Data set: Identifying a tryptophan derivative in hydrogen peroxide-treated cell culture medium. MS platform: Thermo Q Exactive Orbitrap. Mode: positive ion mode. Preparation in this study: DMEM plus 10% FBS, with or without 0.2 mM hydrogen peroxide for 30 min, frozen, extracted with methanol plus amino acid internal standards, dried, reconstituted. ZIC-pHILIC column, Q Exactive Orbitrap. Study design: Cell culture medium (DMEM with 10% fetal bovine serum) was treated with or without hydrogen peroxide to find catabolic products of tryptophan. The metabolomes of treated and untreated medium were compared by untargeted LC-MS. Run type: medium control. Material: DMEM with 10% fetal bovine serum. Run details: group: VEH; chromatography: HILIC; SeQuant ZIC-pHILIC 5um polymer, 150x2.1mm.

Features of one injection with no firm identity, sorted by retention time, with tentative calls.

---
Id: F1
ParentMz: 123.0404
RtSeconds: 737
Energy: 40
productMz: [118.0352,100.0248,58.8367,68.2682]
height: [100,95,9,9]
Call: Reads as magnesium adduct ion (MgC4H7N2O+). Estimated probability 0.90.

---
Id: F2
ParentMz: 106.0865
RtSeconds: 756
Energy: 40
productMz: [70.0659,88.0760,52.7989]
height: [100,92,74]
annotation: ["C4H8N+ (2 H2O lost)","C4H10NO+ (H2O lost)",null]
Call: [M+H]+ of C4H11NO2, probably Diethanolamine, OCCNCCO. Estimated probability 0.87.
Ranked candidates for C4H11NO2 [M+H]+: 0.87 Diethanolamine, OCCNCCO | 0.13 something else

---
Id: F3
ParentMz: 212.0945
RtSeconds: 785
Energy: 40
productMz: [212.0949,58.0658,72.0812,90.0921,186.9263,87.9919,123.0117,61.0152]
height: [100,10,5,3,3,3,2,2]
annotation: ["precursor","C3H8N+","C4H10N+","C4H12NO+",null,null,"C3H7O3S+ (C4H11NO lost)",null]
Call: Tentatively C[N+](C)(CCO)CCCS(=O)(=O)[O-] or a related isomer (C7H17NO4S, [M+H]+). Estimated probability 0.51.
Ranked candidates for C7H17NO4S [M+H]+: 0.40 C[N+](C)(CCO)CCCS(=O)(=O)[O-] | 0.60 something else

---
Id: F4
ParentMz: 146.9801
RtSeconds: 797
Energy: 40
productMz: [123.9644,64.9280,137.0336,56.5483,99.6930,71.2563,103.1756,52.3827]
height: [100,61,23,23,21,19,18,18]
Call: Likely inorganic or metal-containing ion. A better scan would help confirm this. Estimated probability 0.78.

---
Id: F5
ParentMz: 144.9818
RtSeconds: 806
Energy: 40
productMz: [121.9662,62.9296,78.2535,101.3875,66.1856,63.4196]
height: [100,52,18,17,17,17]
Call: Likely inorganic or metal-containing ion. Estimated probability 0.80.

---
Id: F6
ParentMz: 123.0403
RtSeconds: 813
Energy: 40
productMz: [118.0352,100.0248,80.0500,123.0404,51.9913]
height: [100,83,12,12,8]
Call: Reads as magnesium adduct ion (MgC4H7N2O+). Estimated probability 0.90.

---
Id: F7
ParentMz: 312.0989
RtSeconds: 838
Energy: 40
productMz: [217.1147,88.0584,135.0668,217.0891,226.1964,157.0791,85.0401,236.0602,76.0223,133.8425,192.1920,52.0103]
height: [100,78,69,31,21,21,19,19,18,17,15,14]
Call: No annotation.

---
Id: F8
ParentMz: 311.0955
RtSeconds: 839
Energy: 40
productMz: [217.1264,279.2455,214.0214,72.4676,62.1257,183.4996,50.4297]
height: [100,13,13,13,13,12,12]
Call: Likely multiply charged ion. Another ion of the same compound would help confirm this. Estimated probability 0.90.

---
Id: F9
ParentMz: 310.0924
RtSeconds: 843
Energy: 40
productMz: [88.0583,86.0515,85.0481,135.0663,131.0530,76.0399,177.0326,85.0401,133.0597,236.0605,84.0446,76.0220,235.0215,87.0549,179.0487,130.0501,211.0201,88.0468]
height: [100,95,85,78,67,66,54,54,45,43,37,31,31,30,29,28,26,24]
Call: No annotation. The spectrum may be mixed.

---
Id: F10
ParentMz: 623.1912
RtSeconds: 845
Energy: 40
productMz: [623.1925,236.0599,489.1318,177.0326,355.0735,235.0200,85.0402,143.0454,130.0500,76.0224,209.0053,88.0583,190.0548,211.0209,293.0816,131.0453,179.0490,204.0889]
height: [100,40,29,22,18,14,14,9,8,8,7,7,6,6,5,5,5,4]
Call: Unknown.

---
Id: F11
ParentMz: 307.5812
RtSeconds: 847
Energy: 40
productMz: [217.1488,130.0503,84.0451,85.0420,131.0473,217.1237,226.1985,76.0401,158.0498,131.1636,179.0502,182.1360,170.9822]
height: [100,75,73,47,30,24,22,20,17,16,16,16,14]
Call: Unknown. The spectrum may be mixed.

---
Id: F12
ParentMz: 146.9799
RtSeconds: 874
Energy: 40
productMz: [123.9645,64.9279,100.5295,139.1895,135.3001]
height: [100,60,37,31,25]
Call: Likely inorganic or metal-containing ion. Estimated probability 0.80.

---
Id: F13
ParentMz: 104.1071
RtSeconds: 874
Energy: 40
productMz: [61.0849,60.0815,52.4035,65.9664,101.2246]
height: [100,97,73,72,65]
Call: The ion is C5H14NO+. A better scan would help confirm this. Some main peaks are unassigned, so the spectrum may be mixed.

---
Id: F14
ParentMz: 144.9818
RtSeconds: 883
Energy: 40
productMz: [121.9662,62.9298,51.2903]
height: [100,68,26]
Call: Likely inorganic or metal-containing ion. Estimated probability 0.80.

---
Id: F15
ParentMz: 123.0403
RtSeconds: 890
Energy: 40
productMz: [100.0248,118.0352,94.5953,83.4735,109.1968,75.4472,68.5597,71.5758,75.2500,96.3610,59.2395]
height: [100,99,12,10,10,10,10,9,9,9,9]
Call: Reads as magnesium adduct ion (MgC4H7N2O+). Estimated probability 0.90.

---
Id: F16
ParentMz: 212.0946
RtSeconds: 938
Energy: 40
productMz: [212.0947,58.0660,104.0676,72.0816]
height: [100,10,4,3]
annotation: ["precursor","C3H8N+",null,"C4H10N+"]
Call: The ion is C7H18NO4S+. Likely class: Organic sulfonic acids and derivatives. A better scan would help confirm this. Estimated probability 0.96.
Ranked candidates for C7H17NO4S [M+H]+: 0.41 C[N+](C)(CCO)CCCS(=O)(=O)[O-] | 0.59 something else

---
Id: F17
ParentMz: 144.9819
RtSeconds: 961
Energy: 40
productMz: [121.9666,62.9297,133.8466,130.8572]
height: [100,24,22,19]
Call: Likely inorganic or metal-containing ion. Estimated probability 0.65.

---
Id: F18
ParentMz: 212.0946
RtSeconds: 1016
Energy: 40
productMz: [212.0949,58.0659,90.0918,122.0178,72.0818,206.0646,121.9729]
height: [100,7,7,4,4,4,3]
annotation: ["precursor","C3H8N+","C4H12NO+",null,"C4H10N+",null,null]
Call: Tentatively C[N+](C)(CCO)CCCS(=O)(=O)[O-] (C7H17NO4S, [M+H]+). Estimated probability 0.59.
Ranked candidates for C7H17NO4S [M+H]+: 0.59 C[N+](C)(CCO)CCCS(=O)(=O)[O-] | 0.41 something else

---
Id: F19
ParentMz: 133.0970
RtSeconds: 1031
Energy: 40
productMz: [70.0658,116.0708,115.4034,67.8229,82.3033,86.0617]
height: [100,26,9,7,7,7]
annotation: ["C4H8N+ (CH5NO2 lost)","C5H10NO2+ (NH3 lost)",null,null,null,null]
Call: Ion C5H13N2O2+, likely [M+H]+ of C5H12N2O2; structure open. Estimated probability 0.75.
Ranked candidates for C5H12N2O2 [M+H]+: 0.27 Ornithine, NCCCC(N)C(=O)O | 0.73 something else

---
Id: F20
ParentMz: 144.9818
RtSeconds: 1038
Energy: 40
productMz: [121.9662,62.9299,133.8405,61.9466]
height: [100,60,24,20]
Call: Likely inorganic or metal-containing ion. Estimated probability 0.65.

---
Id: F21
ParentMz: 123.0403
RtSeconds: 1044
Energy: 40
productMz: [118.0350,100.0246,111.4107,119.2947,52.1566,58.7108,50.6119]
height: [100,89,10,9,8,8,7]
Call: Reads as magnesium adduct ion (MgC4H7N2O+). A better scan would help confirm this. Estimated probability 0.88.

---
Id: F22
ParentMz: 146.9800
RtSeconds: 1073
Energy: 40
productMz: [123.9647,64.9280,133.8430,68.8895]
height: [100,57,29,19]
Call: Likely inorganic or metal-containing ion. Estimated probability 0.65.

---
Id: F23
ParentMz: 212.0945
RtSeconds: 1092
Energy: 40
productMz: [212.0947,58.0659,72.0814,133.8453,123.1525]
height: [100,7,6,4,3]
annotation: ["precursor","C3H8N+","C4H10N+",null,null]
Call: Ion C7H18NO4S+, likely [M+H]+ of C7H17NO4S; structure open. Estimated probability 0.78.
Ranked candidates for C7H17NO4S [M+H]+: 0.43 C[N+](C)(CCO)CCCS(=O)(=O)[O-] | 0.57 something else

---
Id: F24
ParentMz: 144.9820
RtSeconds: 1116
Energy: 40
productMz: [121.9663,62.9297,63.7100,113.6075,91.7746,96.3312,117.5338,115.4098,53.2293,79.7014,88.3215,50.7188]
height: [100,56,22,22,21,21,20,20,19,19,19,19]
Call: Likely inorganic or metal-containing ion. Estimated probability 0.80.

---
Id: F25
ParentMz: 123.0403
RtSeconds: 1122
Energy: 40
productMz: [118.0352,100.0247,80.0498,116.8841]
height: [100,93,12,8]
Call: Reads as magnesium adduct ion (MgC4H7N2O+). Estimated probability 0.90.
